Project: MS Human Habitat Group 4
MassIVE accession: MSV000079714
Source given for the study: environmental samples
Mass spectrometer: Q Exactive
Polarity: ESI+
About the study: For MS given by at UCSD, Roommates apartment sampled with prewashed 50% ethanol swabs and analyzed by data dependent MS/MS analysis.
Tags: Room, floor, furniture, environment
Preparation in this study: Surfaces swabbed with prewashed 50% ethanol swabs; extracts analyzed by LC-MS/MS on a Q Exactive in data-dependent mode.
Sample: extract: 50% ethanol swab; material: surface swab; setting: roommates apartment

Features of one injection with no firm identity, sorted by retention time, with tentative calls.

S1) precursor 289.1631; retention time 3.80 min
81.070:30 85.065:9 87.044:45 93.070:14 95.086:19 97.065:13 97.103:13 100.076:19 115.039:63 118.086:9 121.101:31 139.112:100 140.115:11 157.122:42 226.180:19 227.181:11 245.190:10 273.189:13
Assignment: C14H25O6+; most likely C14H24O6 as [M+H]+. No structure assigned. (p = 0.82).
Fragment ions: 81.070 C6H9+ | 85.065 C5H9O+ | 87.044 C4H7O2+ | 93.070 C7H9+ | 95.086 C7H11+ | 97.065 C6H9O+ | 115.039 C5H7O3+ | 121.101 C9H13+ | 139.112 C9H15O+ | 157.122 C9H17O2+

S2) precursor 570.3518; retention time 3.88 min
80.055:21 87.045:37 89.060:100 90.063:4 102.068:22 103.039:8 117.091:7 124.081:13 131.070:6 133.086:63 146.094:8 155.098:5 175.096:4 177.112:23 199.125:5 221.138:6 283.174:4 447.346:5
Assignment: Small ions: 131.070 C6H11O3+, 117.091 C6H13O2+, 103.039 C4H7O3+, 89.060 C4H9O2+, 87.045 C4H7O2+. Formula candidates: C28H54NNaO7P+ (86% of fragment height). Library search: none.

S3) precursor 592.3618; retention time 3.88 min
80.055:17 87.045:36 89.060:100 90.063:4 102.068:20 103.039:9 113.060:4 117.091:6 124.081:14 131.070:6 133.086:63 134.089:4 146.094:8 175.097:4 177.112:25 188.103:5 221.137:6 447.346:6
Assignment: Small ions: 131.070 C6H11O3+, 117.091 C6H13O2+, 103.039 C4H7O3+, 89.060 C4H9O2+, 87.045 C4H7O2+. Formula: undetermined. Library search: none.

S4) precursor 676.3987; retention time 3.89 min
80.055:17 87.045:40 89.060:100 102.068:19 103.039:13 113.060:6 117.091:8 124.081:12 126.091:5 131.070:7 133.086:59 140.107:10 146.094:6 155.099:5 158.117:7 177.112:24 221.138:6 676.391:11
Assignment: Small ions: 131.070 C6H11O3+, 117.091 C6H13O2+, 113.060 C6H9O2+, 103.039 C4H7O3+, 89.060 C4H9O2+, 87.045 C4H7O2+. Formula: undetermined. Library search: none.

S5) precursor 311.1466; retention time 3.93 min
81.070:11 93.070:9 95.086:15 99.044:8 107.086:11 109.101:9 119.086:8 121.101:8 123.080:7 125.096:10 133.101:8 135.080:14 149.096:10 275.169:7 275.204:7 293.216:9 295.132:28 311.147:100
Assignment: Small ions: 125.096 C8H13O+, 123.080 C8H11O+, 121.101 C9H13+, 119.086 C9H11+, 109.101 C8H13+, 107.086 C8H11+, 99.044 C5H7O2+, 95.086 C7H11+, 93.070 C7H9+, 81.070 C6H9+. Formula: undetermined. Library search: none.

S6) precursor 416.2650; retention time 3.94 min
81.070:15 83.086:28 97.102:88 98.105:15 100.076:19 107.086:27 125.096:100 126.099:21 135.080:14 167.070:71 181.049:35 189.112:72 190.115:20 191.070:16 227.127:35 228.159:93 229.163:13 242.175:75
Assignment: Small ions: 125.096 C8H13O+, 107.086 C8H11+, 100.076 C5H10NO+, 97.102 C7H13+, 83.086 C6H11+, 81.070 C6H9+. Formula candidates: C21H38NO7+ (83% of fragment height). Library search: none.

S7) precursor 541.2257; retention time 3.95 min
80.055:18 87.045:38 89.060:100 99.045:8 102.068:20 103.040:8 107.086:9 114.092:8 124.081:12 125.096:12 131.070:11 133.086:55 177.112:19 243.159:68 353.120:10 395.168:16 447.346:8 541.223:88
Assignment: Neutral losses: C6H10O4 to 395.168. Small ions: 125.096 C8H13O+, 114.092 C6H12NO+, 107.086 C8H11+, 103.040 C4H7O3+, 99.045 C5H7O2+, 89.060 C4H9O2+, 87.045 C4H7O2+. Formula candidates: C24H38NaO12+ (84% of fragment height); C21H37N2O14+ (87% of fragment height). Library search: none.

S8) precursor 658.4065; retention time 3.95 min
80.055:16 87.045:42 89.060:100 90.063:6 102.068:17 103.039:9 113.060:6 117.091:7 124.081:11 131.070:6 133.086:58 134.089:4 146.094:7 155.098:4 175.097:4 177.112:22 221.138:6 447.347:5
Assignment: Small ions: 131.070 C6H11O3+, 117.091 C6H13O2+, 113.060 C6H9O2+, 103.039 C4H7O3+, 89.060 C4H9O2+, 87.045 C4H7O2+. Formula: undetermined. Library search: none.

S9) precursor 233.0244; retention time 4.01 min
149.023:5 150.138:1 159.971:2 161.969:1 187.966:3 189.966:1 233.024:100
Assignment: Ion formula C9H11Cl2N2O+; adduct and structure open.

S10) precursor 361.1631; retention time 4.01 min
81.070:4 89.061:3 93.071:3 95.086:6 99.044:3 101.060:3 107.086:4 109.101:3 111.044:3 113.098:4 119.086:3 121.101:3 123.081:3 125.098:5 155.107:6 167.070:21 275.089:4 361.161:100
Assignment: Ion formula probably C18H26NaO6+. Another ion of the same compound would help confirm this. (p = 0.56).
Fragment ions: 81.070 C6H9+ | 95.086 C7H11+ | 99.044 C5H7O2+ | 101.060 C5H9O2+ | 107.086 C8H11+ | 109.101 C8H13+ | 111.044 C6H7O2+ | 119.086 C9H11+ | 121.101 C9H13+ | 123.081 C8H11O+ | 155.107 C9H15O2+ | 167.070 C9H11O3+ | 275.089 C13H16NaO5+ (loss of C5H10O) | 361.161 C18H26NaO6+ precursor

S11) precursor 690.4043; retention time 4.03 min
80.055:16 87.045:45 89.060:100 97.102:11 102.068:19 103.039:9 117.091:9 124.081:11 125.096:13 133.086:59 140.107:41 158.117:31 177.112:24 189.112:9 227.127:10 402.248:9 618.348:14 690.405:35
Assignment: Small ions: 125.096 C8H13O+, 117.091 C6H13O2+, 103.039 C4H7O3+, 97.102 C7H13+, 89.060 C4H9O2+, 87.045 C4H7O2+. Formula candidates: C34H60NO13+ (91% of fragment height). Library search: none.

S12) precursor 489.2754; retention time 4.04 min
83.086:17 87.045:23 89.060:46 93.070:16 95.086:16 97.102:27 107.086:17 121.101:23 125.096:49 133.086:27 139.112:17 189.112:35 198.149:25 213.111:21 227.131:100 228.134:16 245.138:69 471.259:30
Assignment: Small ions: 139.112 C9H15O+, 125.096 C8H13O+, 121.101 C9H13+, 107.086 C8H11+, 97.102 C7H13+, 95.086 C7H11+, 93.070 C7H9+, 89.060 C4H9O2+, 87.045 C4H7O2+, 83.086 C6H11+. Formula: undetermined. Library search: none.

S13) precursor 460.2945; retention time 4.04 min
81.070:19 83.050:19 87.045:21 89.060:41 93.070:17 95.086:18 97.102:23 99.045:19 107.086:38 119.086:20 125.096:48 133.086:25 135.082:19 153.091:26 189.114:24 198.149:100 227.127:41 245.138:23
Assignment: Small ions: 125.096 C8H13O+, 119.086 C9H11+, 107.086 C8H11+, 97.102 C7H13+, 95.086 C7H11+, 93.070 C7H9+, 89.060 C4H9O2+, 87.045 C4H7O2+, 83.050 C5H7O+, 81.070 C6H9+. Formula: undetermined. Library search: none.

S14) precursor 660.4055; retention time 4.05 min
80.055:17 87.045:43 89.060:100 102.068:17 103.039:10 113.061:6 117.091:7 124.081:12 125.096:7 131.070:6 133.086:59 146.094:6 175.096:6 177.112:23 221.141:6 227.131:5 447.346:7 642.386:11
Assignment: Small ions: 131.070 C6H11O3+, 125.096 C8H13O+, 117.091 C6H13O2+, 103.039 C4H7O3+, 89.060 C4H9O2+, 87.045 C4H7O2+. Formula: undetermined. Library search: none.

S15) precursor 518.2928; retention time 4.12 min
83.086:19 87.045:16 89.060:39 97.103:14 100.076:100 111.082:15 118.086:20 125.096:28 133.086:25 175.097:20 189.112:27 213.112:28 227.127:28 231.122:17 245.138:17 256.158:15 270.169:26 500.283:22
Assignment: C25H44NO10+; most likely C25H43NO10 as [M+H]+. No structure assigned. (p = 0.73).
Fragment ions: 83.086 C6H11+ | 87.045 C4H7O2+ | 89.060 C4H9O2+ | 100.076 C5H10NO+ | 118.086 C5H12NO2+ | 125.096 C8H13O+ | 175.097 C8H15O4+ | 189.112 C9H17O4+ | 213.112 C11H17O4+ | 227.127 C12H19O4+ | 231.122 C11H19O5+ | 245.138 C12H21O5+ | 270.169 C14H24NO4+

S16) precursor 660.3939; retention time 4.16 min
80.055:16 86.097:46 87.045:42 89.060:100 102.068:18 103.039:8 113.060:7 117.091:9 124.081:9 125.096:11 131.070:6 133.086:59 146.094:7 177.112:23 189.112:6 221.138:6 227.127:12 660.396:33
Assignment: Ion formula probably C33H58NO12+. This spectrum alone may not be enough to confirm it. (p = 0.61).
Fragment ions: 87.045 C4H7O2+ | 89.060 C4H9O2+ | 103.039 C4H7O3+ | 113.060 C6H9O2+ | 117.091 C6H13O2+ | 125.096 C8H13O+ | 131.070 C6H11O3+ | 177.112 C8H17O4+ | 189.112 C9H17O4+ | 227.127 C12H19O4+ | 660.396 C33H58NO12+ precursor

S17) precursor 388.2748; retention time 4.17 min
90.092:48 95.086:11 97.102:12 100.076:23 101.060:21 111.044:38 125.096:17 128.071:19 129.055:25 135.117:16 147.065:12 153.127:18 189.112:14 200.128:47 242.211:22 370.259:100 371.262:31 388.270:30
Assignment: Small ions: 135.117 C10H15+, 129.055 C6H9O3+, 128.071 C6H10NO2+, 125.096 C8H13O+, 111.044 C6H7O2+, 101.060 C5H9O2+, 100.076 C5H10NO+, 97.102 C7H13+, 95.086 C7H11+, 90.092 C4H12NO+. Formula: undetermined. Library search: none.

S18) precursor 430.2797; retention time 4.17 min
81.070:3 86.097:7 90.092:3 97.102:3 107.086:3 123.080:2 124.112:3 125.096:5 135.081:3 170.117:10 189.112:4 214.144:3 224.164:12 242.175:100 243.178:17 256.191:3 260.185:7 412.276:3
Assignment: C22H40NO7+; most likely C22H39NO7 as [M+H]+. No structure assigned. (p = 0.76).
Fragment ions: 86.097 C5H12N+ | 125.096 C8H13O+ | 170.117 C9H16NO2+ | 189.112 C9H17O4+ | 224.164 C13H22NO2+ | 242.175 C13H24NO3+ | 260.185 C13H26NO4+

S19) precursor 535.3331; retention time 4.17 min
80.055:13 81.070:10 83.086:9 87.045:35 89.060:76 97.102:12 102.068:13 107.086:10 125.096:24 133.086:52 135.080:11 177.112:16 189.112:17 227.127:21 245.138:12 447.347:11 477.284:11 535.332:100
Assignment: Small ions: 135.080 C9H11O+, 125.096 C8H13O+, 107.086 C8H11+, 97.102 C7H13+, 89.060 C4H9O2+, 87.045 C4H7O2+, 83.086 C6H11+, 81.070 C6H9+. Formula: undetermined. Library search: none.

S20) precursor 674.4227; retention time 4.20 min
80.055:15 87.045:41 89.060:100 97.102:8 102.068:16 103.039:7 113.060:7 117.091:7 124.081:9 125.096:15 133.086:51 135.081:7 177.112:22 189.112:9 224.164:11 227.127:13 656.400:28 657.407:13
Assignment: Small ions: 135.081 C9H11O+, 125.096 C8H13O+, 117.091 C6H13O2+, 113.060 C6H9O2+, 103.039 C4H7O3+, 97.102 C7H13+, 89.060 C4H9O2+, 87.045 C4H7O2+. Formula candidates: C31H65NO12P+ (80% of fragment height). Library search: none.

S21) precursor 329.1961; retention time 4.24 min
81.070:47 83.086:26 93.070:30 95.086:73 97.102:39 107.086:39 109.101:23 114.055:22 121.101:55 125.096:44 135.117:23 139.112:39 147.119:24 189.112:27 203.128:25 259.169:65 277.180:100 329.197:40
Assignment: Ion formula probably C17H29O6+. This spectrum alone may not be enough to confirm it. (p = 0.63).
Fragment ions: 81.070 C6H9+ | 83.086 C6H11+ | 93.070 C7H9+ | 95.086 C7H11+ | 97.102 C7H13+ | 107.086 C8H11+ | 109.101 C8H13+ | 121.101 C9H13+ | 125.096 C8H13O+ | 135.117 C10H15+ | 139.112 C9H15O+ | 189.112 C9H17O4+ | 203.128 C10H19O4+ | 329.197 C17H29O6+ precursor

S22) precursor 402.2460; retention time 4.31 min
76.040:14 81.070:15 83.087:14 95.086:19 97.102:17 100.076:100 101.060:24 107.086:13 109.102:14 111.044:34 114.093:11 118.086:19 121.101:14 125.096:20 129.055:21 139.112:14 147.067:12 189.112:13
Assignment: Small ions: 139.112 C9H15O+, 129.055 C6H9O3+, 125.096 C8H13O+, 121.101 C9H13+, 118.086 C5H12NO2+, 111.044 C6H7O2+, 109.102 C8H13+, 107.086 C8H11+, 101.060 C5H9O2+, 100.076 C5H10NO+, 97.102 C7H13+, 95.086 C7H11+, 81.070 C6H9+, 76.040 C2H6NO2+. Formula candidates: C18H37NNaO7+ (80% of fragment height). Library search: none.

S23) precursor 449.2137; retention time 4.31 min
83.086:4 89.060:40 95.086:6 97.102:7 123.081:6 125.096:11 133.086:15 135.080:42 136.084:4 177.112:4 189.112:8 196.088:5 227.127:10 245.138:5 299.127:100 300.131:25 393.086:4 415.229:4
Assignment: Small ions: 125.096 C8H13O+, 123.081 C8H11O+, 97.102 C7H13+, 95.086 C7H11+, 89.060 C4H9O2+. Formula candidates: C19H33N2O10+ (91% of fragment height). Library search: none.

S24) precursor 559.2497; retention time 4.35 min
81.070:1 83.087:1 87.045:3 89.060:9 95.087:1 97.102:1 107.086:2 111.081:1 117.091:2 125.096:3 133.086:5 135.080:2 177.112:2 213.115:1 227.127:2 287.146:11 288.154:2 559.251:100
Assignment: Small ions: 125.096 C8H13O+, 117.091 C6H13O2+, 111.081 C7H11O+, 107.086 C8H11+, 89.060 C4H9O2+, 87.045 C4H7O2+, 81.070 C6H9+. Formula candidates: C25H39N2O12+ (77% of fragment height). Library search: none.

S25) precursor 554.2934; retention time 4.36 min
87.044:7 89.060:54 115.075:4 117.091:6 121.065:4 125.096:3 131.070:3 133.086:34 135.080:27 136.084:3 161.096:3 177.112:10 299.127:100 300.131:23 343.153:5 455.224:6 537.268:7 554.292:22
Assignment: Small ions: 117.091 C6H13O2+, 89.060 C4H9O2+, 87.044 C4H7O2+. Formula candidates: C26H45NNaO10+ (89% of fragment height). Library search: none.
